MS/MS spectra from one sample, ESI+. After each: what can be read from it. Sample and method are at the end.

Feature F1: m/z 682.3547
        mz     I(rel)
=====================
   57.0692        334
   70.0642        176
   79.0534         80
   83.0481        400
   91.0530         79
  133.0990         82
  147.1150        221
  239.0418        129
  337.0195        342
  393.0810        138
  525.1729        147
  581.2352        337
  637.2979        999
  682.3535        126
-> Losses from the precursor: C2H7N to 637.2979. Fragments with one fitting formula: 79.0534 C6H7+, 57.0692 C4H9+. No confident formula. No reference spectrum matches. RT = 505 s

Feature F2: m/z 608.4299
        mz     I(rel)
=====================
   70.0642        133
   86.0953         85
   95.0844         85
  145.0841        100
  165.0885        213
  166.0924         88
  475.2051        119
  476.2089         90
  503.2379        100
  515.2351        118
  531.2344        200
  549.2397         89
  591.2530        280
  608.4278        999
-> No confident formula. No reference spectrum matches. RT = 507 s

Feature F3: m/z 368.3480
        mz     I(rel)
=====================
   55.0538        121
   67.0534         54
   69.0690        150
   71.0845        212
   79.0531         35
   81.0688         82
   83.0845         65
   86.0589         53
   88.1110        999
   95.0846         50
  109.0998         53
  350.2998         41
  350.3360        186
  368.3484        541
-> Losses from the precursor: H2O to 350.3360. Fragments with one fitting formula: 69.0690 C5H9+, 67.0534 C5H7+, 55.0538 C4H7+. No confident formula. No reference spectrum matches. RT = 504 s

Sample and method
Sample origin: Mus musculus
Mass spectrometer: Q Exactive
This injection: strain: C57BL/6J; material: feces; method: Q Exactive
Study: Hyperglycemic Gut Antibiotic Resilience
